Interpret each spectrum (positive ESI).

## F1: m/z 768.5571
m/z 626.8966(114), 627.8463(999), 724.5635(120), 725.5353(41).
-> Ion formula probably C43H79NO8P+. This scan alone may not settle the call. Some main peaks are unassigned, so the spectrum may be mixed. RT = 1271 s

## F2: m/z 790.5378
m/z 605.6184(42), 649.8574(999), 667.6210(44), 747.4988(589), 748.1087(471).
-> Ion formula probably C43H78NNaO8P+. This scan alone may not settle the call. Some main peaks are unassigned, so the spectrum may be mixed. RT = 1275 s

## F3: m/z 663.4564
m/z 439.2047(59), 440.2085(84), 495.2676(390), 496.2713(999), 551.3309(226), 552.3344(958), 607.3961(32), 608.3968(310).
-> [M+H]+ of C42H63O4P, probably Tris(2,4-di-tert-butylphenyl)phosphate, CC(C)(C)c1ccc(OP(=O)(Oc2ccc(C(C)(C)C)cc2C(C)(C)C)Oc2ccc(C(C)(C)C)cc2C(C)(C)C)c(C(C)(C)C)c1. RT = 1280 s

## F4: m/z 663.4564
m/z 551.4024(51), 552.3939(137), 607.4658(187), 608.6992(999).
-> The ion is C42H64O4P+. This scan alone may not settle the call. Some main peaks are unassigned, so the spectrum may be mixed. RT = 1280 s

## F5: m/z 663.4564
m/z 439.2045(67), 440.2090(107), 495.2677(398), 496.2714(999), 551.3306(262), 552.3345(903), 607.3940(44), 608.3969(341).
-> [M+H]+ of C42H63O4P, probably Tris(2,4-di-tert-butylphenyl)phosphate, CC(C)(C)c1ccc(OP(=O)(Oc2ccc(C(C)(C)C)cc2C(C)(C)C)Oc2ccc(C(C)(C)C)cc2C(C)(C)C)c(C(C)(C)C)c1. RT = 1288 s

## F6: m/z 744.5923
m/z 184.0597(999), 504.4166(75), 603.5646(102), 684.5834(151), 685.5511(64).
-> Ion formula probably C42H83NO7P+. This scan alone may not settle the call. RT = 1297 s

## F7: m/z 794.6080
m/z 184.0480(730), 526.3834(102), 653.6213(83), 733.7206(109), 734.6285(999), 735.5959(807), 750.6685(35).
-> Ion formula probably C46H85NO7P+. This scan alone may not settle the call. RT = 1302 s

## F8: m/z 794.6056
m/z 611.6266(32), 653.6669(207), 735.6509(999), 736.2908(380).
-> Ion formula probably C46H85NO7P+. Some main peaks are unassigned, so the spectrum may be mixed. RT = 1312 s

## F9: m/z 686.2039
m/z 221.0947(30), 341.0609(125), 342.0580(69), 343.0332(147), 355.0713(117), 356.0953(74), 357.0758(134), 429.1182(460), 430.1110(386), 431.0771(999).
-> Reads as siloxane background ion. This scan alone may not settle the call. Estimated probability 0.93. RT = 1313 s

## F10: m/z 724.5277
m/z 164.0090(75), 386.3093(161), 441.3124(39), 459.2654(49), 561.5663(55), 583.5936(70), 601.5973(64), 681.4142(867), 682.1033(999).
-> The ion is C39H76NNaO7P+. This scan alone may not settle the call. Some main peaks are unassigned, so the spectrum may be mixed. RT = 1314 s

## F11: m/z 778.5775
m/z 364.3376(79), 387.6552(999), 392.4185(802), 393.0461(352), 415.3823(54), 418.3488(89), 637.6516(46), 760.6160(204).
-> Ion formula probably C45H81NO7P+. Some main peaks are unassigned, so the spectrum may be mixed. RT = 1324 s

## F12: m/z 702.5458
m/z 311.3282(60), 339.3561(343), 364.3225(999) C23H42NO2+, 390.3616(45), 392.3483(310), 684.6215(195).
-> Ion formula probably C39H77NO7P+. This scan alone may not settle the call. Estimated probability 0.80. RT = 1326 s

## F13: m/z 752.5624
m/z 361.2943(283), 392.3178(999) C24H42NO3+, 628.5834(51), 708.5558(66), 709.5443(76), 734.5557(148).
-> Ion formula probably C43H79NO7P+. This scan alone may not settle the call. Estimated probability 0.85. RT = 1328 s

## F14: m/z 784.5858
m/z 146.9826(999) C2H5NaO4P+, 441.2400(45) C21H39NaO6P+, 579.5379(447) C37H71O4+, 601.5200(536), 725.5131(229) C39H75NaO8P+, 784.5876(94) C42H84NNaO8P+ precursor.
-> Ion formula probably C42H84NNaO8P+. Estimated probability 0.63. RT = 1328 s

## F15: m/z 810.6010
m/z 146.9826(999) C2H5NaO4P+, 605.5538(461) C39H73O4+, 627.5359(677), 751.5288(261) C41H77NaO8P+, 810.6031(113) C44H86NNaO8P+ precursor.
-> The ion is C44H86NNaO8P+. This scan alone may not settle the call. Estimated probability 0.92. RT = 1329 s

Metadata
Organism: Homo sapiens
Mass spectrometer: LTQ Orbitrap Velos
This injection: treatment: viral protein NSP12 plasmid; strain: HEK293T; material: cells; time: 48 h
Project: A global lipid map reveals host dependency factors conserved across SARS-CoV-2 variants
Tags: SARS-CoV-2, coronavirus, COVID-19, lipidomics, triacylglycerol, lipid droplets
